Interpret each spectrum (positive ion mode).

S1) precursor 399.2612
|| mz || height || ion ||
|| 239.2115 || 4.2 || C14H27N2O+ ||
|| 229.1549 || 100.0 || C11H21N2O3+ ||
|| 143.1179 || 18.3 || C7H15N2O+ ||
|| 140.1436 || 7.6 || C9H18N+ ||
|| 89.0597 || 4.4 ||  ||
|| 86.0966 || 18.0 || C5H12N+ ||
Call: Ion C19H35N4O5+, likely [M+H]+ of C19H34N4O5; structure open. A better scan would help confirm this. Retention time: 152 s.

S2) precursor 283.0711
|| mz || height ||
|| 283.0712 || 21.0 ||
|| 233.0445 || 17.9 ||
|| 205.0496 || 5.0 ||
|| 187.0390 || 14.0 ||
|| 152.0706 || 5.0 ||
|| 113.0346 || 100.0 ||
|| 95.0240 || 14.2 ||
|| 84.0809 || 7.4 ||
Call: Formula candidates: C15H11N2O4+ 0.73. Top candidate: [M+H]+ of C15H10N2O4. Under C15H11N2O4+: main product ions: 205.0496 C11H9O4+, 187.0390 C11H7O3+, 113.0346 C4H5N2O2+, 95.0240 C4H3N2O+. Retention time: 155 s.

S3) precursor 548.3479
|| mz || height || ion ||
|| 510.8596 || 6.1 ||  ||
|| 496.6936 || 7.0 ||  ||
|| 327.2992 || 5.4 ||  ||
|| 312.2272 || 36.1 || C16H30N3O3+ ||
|| 281.8315 || 6.2 ||  ||
|| 247.1435 || 24.8 || C14H19N2O2+ ||
|| 237.1239 || 24.4 || C12H17N2O3+ ||
|| 219.1495 || 29.1 || C13H19N2O+ ||
|| 213.1600 || 100.0 || C11H21N2O2+ ||
|| 211.1077 || 11.1 || C10H15N2O3+ ||
|| 185.1649 || 66.5 || C10H21N2O+ ||
|| 120.0809 || 67.4 || C8H10N+ ||
|| 89.0598 || 8.2 ||  ||
|| 86.0966 || 62.5 || C5H12N+ ||
Call: Ion C28H46N5O6+, likely [M+H]+ of C28H45N5O6; structure open. Retention time: 166 s.

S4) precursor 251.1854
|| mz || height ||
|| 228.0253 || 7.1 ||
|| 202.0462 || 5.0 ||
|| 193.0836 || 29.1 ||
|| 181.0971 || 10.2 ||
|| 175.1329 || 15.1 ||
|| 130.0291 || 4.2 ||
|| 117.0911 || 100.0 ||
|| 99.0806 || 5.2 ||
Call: Formula candidates: C12H27O5+ 0.50. Top candidate: [M+H]+ of C12H26O5. Under C12H27O5+: peaks explained: 175.1329 C9H19O3+, 117.0911 C6H13O2+, 99.0806 C6H11O+. Retention time: 144 s.

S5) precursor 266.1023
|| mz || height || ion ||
|| 248.0918 || 10.8 || C13H14NO4+ (loss of H2O) ||
|| 230.0815 || 4.3 || C13H12NO3+ (loss of 2 H2O) ||
|| 220.0969 || 12.0 || C12H14NO3+ (loss of CH2O2) ||
|| 202.0863 || 34.4 || C12H12NO2+ (loss of CH2O2 + H2O) ||
|| 181.0761 || 6.2 ||  ||
|| 166.0864 || 25.5 || C9H12NO2+ ||
|| 144.0808 || 62.3 || C10H10N+ ||
|| 131.0492 || 4.4 || C9H7O+ ||
|| 120.0808 || 100.0 || C8H10N+ phenylalanine immonium ||
|| 101.0234 || 16.4 || C4H5O3+ ||
Call: [M+H]+ of C13H15NO5, probably N-succinyl-phenylalanine, O=C(O)CCC(=O)NC(Cc1ccccc1)C(=O)O. Retention time: 144 s.
Ranked candidates for C13H15NO5 [M+H]+: N-succinyl-phenylalanine, O=C(O)CCC(=O)NC(Cc1ccccc1)C(=O)O (0.73) | something else (0.27)

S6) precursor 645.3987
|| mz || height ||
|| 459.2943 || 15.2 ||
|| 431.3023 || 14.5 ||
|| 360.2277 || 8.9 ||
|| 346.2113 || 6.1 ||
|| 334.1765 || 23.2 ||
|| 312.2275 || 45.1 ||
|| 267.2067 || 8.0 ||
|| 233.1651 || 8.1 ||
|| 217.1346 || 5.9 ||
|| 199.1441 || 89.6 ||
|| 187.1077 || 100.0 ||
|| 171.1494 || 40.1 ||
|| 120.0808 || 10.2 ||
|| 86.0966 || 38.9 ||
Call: Low-mass fragments fit 171.1494 C9H19N2O+, 120.0808 C8H10N+, 86.0966 C5H12N+. Retention time: 171 s.

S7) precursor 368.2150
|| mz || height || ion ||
|| 368.2152 || 100.0 || precursor ||
|| 324.1892 || 44.5 || C14H27N3NaO4+ (loss of C2H4O) ||
|| 267.1677 || 31.7 || C12H24N2NaO3+ ||
|| 201.1121 || 11.8 || C10H17O4+ ||
Call: Ion formula probably C16H31N3NaO5+. Retention time: 174 s.
Ranked candidates for C16H31N3O5 [M+Na]+: Thr-Leu-Leu, CC(C)CC(NC(=O)C(CC(C)C)NC(=O)C(N)C(C)O)C(=O)O (0.05) | Thr-Ile-Ile, CCC(C)C(NC(=O)C(NC(=O)C(N)C(C)O)C(C)CC)C(=O)O (0.03) | CCC(C)C(NC(=O)C(N)C(C)O)C(=O)NC(C(=O)OC)C(C)C (in silico) (0.03) | something else (0.89)

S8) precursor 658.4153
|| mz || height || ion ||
|| 527.3201 || 8.6 ||  ||
|| 428.2496 || 21.2 || C19H34N5O6+ ||
|| 400.2520 || 5.3 || C13H34N7O7+ ||
|| 329.1817 || 51.5 ||  ||
|| 216.0981 || 100.0 || C8H14N3O4+ ||
|| 172.0719 || 5.1 || C6H10N3O3+ ||
|| 171.1495 || 5.3 || C9H19N2O+ ||
|| 171.0761 || 5.4 || C7H11N2O3+ ||
|| 129.0661 || 7.0 || C5H9N2O2+ ||
|| 113.0347 || 5.1 || C4H5N2O2+ ||
|| 86.0966 || 8.9 || C5H12N+ ||
Call: Ion formula probably C30H56N7O9+. Retention time: 168 s.

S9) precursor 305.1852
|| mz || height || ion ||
|| 305.1856 || 14.7 || precursor ||
|| 192.1019 || 100.0 || C11H14NO2+ ||
|| 146.0965 || 36.8 || C10H12N+ ||
|| 120.0808 || 7.6 || C8H10N+ ||
|| 112.1121 || 13.7 || C7H14N+ ||
|| 86.0966 || 9.6 || C5H12N+ ||
Call: Ion C17H25N2O3+, likely [M+H]+ of C17H24N2O3; structure open. Class: Carboxylic acids and derivatives. Retention time: 166 s.

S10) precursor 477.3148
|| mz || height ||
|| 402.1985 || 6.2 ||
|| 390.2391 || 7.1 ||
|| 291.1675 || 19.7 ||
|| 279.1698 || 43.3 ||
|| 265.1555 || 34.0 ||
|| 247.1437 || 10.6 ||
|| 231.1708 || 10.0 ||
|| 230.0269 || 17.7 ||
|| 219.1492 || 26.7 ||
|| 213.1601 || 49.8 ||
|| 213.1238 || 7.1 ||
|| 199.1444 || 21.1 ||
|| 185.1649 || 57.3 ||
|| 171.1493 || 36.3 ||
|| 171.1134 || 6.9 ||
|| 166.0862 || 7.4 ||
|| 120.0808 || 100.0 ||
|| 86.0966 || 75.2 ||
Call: Formula candidates: C27H45N2O3S+ 0.41. Low-mass fragments fit 120.0808 C8H10N+, 86.0966 C5H12N+. Retention time: 173 s.

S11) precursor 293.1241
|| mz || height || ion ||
|| 293.1245 || 84.3 || precursor ||
|| 247.1446 || 4.0 ||  ||
|| 247.1190 || 100.0 || C12H15N4O2+ (loss of CH2O2) ||
|| 191.0561 || 24.9 || C8H7N4O2+ ||
|| 180.0406 || 32.6 || C7H6N3O3+ ||
|| 179.0564 || 39.6 || C7H7N4O2+ ||
|| 166.0867 || 19.1 || C9H12NO2+ ||
|| 152.0456 || 15.7 || C6H6N3O2+ ||
|| 146.0601 || 10.8 || C9H8NO+ ||
|| 120.0809 || 38.0 || C8H10N+ ||
|| 118.0864 || 4.8 || C5H12NO2+ ||
|| 106.0403 || 18.9 || C5H4N3+ ||
|| 86.0966 || 13.8 || C5H12N+ ||
Call: Ion C13H17N4O4+, likely [M+H]+ of C13H16N4O4; structure open. Retention time: 163 s.

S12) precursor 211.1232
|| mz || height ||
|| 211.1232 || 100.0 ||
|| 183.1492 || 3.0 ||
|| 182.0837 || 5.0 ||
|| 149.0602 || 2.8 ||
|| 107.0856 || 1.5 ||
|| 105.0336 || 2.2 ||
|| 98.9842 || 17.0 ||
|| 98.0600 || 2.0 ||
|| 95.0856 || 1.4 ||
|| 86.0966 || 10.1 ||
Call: Ion formula probably C14H15N2+. The call may need more than this one scan. Retention time: 166 s.

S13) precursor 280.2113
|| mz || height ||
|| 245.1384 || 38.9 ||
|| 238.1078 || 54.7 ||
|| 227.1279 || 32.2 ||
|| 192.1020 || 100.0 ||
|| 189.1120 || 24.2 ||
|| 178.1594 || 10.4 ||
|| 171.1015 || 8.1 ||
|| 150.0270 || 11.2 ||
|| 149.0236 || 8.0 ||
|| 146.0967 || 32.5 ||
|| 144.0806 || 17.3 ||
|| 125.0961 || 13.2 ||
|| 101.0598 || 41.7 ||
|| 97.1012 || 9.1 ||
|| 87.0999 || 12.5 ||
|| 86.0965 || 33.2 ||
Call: Low-mass fragments fit 97.1012 C7H13+, 86.0965 C5H12N+. Retention time: 160 s.

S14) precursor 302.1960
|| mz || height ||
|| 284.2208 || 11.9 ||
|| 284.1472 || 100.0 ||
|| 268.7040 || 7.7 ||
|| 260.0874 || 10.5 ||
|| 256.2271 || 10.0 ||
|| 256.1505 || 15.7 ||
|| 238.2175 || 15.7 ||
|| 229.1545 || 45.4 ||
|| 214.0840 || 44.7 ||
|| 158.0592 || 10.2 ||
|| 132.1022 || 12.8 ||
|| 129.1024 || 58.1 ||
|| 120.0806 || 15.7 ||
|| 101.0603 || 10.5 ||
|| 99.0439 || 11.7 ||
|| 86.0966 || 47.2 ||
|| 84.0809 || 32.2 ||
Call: Low-mass fragments fit 132.1022 C6H14NO2+, 129.1024 C6H13N2O+, 101.0603 C5H9O2+, 86.0966 C5H12N+, 84.0809 C5H10N+. Retention time: 158 s.

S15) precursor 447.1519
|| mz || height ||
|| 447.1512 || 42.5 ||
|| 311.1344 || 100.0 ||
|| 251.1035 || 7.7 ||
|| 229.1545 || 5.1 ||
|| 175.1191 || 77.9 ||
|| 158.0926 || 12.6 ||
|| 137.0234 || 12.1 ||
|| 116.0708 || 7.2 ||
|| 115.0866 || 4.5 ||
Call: Formula candidates: C20H23N4O8+ 0.31. Low-mass fragments fit 158.0926 C6H12N3O2+, 116.0708 C5H10NO2+. Retention time: 151 s.

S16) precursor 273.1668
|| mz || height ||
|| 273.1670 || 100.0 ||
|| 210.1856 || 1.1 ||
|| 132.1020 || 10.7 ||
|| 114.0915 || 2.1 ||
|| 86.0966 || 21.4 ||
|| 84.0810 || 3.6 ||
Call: Low-mass fragments fit 114.0915 C6H12NO+, 86.0966 C5H12N+. Retention time: 176 s.

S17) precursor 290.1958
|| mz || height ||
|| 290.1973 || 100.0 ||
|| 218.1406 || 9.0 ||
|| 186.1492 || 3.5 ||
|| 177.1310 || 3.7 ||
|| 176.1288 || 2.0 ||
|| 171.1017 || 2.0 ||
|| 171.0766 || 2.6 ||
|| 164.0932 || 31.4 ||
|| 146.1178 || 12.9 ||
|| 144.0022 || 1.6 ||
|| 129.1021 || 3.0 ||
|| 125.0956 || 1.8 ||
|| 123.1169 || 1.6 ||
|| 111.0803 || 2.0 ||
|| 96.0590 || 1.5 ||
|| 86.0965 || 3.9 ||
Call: Low-mass fragments fit 171.1017 C9H15O3+, 164.0932 C7H10N5+, 146.1178 C7H16NO2+, 123.1169 C9H15+, 86.0965 C5H12N+. Retention time: 164 s.

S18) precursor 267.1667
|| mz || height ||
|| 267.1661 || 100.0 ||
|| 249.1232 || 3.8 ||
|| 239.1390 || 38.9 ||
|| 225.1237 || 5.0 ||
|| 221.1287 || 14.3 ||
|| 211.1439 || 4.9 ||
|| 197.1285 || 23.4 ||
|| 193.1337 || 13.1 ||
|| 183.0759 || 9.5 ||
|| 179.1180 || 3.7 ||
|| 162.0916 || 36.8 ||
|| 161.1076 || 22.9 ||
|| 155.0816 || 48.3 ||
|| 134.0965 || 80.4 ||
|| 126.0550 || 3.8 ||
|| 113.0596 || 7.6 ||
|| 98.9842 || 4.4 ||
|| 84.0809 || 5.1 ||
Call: Low-mass fragments fit 84.0809 C5H10N+. Retention time: 153 s.

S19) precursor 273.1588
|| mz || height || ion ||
|| 273.1612 || 43.5 || precursor ||
|| 256.1335 || 100.0 || C16H18NO2+ (loss of NH3) ||
|| 214.0857 || 9.4 || C13H12NO2+ (loss of C3H9N) ||
|| 210.1273 || 7.4 || C15H16N+ (loss of CH5NO2) ||
|| 200.1435 || 24.4 || C14H18N+ (loss of C2H3NO2) ||
|| 196.1121 || 31.0 || C14H14N+ (loss of C2H7NO2) ||
|| 168.0812 || 25.3 || C12H10N+ ||
|| 144.0807 || 10.7 || C10H10N+ ||
|| 130.0651 || 4.5 || C9H8N+ ||
|| 86.0966 || 14.9 || C5H12N+ ||
Call: Ion C16H21N2O2+, likely [M+H]+ of C16H20N2O2; structure open. Retention time: 161 s.
Ranked candidates for C16H20N2O2 [M+H]+: CCCCC1NC(C(=O)O)Cc2c1[nH]c1ccccc21 (0.46) | CC(C)CC1NC(C(=O)O)Cc2c1[nH]c1ccccc21 (0.16) | something else (0.38)

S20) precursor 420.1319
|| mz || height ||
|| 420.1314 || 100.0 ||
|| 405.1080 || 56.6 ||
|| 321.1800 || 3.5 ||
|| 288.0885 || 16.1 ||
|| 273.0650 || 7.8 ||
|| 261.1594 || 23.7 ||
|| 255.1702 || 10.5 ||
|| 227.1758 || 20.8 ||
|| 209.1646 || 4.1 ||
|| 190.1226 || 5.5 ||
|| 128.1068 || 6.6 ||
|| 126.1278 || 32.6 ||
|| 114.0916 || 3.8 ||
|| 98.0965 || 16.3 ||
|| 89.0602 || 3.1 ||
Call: Neutral losses: C5H8O4 to 288.0885. Low-mass fragments fit 126.1278 C8H16N+, 114.0916 C6H12NO+, 98.0965 C6H12N+, 89.0602 C4H9O2+. Retention time: 170 s.

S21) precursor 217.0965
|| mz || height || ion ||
|| 199.0850 || 5.9 ||  ||
|| 175.0867 || 69.6 || C10H11N2O+ (loss of C2H2O) ||
|| 173.0812 || 19.8 ||  ||
|| 171.0917 || 7.6 || C11H11N2+ (loss of CH2O2) ||
|| 158.0602 || 27.3 || C10H8NO+ (loss of C2H5NO) ||
|| 157.0763 || 34.0 || C10H9N2+ (loss of C2H4O2) ||
|| 155.0704 || 19.8 ||  ||
|| 130.0652 || 19.5 || C9H8N+ indolylmethyl (quinolinium) ||
|| 118.0652 || 37.1 || C8H8N+ (loss of C4H5NO2) ||
|| 111.0441 || 9.9 || C6H7O2+ ||
|| 100.0394 || 100.0 || C4H6NO2+ ||
Call: [M+H]+ of C12H12N2O2, probably N-Acetyl-beta-oxotryptamine, CC(=O)NCC(=O)c1c[nH]c2ccccc12. Retention time: 149 s.
Ranked candidates for C12H12N2O2 [M+H]+: N-Acetyl-beta-oxotryptamine, CC(=O)NCC(=O)c1c[nH]c2ccccc12 (0.74) | something else (0.26)

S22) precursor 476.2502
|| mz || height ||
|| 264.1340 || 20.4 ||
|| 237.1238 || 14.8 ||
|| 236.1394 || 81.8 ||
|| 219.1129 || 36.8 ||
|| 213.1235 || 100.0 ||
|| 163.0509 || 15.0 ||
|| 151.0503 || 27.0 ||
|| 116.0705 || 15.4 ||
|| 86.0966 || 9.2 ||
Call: Low-mass fragments fit 116.0705 C5H10NO2+, 86.0966 C5H12N+. Retention time: 169 s.

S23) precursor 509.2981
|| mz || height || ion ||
|| 509.2928 || 4.7 || precursor ||
|| 378.2033 || 5.5 || C19H28N3O5+ ||
|| 295.1648 || 46.5 || C15H23N2O4+ ||
|| 249.1593 || 4.1 || C14H21N2O2+ ||
|| 215.1392 || 24.5 || C10H19N2O3+ ||
|| 187.1442 || 60.2 || C9H19N2O2+ ||
|| 136.0758 || 100.0 || C8H10NO+ ||
|| 101.0710 || 7.2 || C4H9N2O+ ||
|| 86.0966 || 9.1 || C5H12N+ ||
Call: Ion C25H41N4O7+, likely [M+H]+ of C25H40N4O7; structure open. Retention time: 162 s.

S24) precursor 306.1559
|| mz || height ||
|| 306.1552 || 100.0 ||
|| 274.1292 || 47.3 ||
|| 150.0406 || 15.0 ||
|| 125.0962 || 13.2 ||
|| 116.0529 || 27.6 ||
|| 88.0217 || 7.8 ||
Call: Formula candidates: C14H28NO2S2+ 0.87. Top candidate: [M+H]+ of C14H27NO2S2. Under C14H28NO2S2+: main product ions: 274.1292 C13H24NOS2+, 150.0406 C5H12NS2+, 125.0962 C8H13O+, 116.0529 C5H10NS+, 88.0217 C3H6NS+. Neutral losses: CH4O to 274.1292. Retention time: 169 s.

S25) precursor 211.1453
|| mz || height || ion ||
|| 211.1440 || 100.0 || precursor ||
|| 193.1219 || 2.4 ||  ||
|| 183.1496 || 10.9 || C10H19N2O+ (loss of CO) ||
|| 175.1114 || 1.4 ||  ||
|| 165.0661 || 34.8 ||  ||
|| 151.1120 || 8.9 || C10H15O+ (loss of CH4N2O) ||
|| 149.0597 || 4.2 ||  ||
|| 147.1167 || 3.5 ||  ||
|| 140.0342 || 8.8 ||  ||
|| 138.1278 || 3.5 || C9H16N+ (loss of C2H3NO2) ||
|| 119.0855 || 2.7 || C9H11+ (loss of C2H8N2O2) ||
|| 114.0913 || 3.1 || C6H12NO+ (loss of C5H7NO) ||
|| 112.0393 || 2.4 || C5H6NO2+ (loss of C6H13N) ||
|| 105.0338 || 4.3 || C7H5O+ ||
|| 98.0601 || 10.3 || C5H8NO+ ||
|| 86.0966 || 34.3 || C5H12N+ ||
Call: The ion is C11H19N2O2+. Class: Carboxylic acids and derivatives. A better scan would help confirm this. Retention time: 146 s.

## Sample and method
Organism: Amycolatopsis
MS platform: Q-Exactive
Preparation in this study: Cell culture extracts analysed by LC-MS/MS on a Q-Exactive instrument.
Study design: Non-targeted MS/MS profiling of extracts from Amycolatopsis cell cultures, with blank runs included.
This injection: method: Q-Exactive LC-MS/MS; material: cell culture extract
Project: Amycolatopsis Extracts
MassIVE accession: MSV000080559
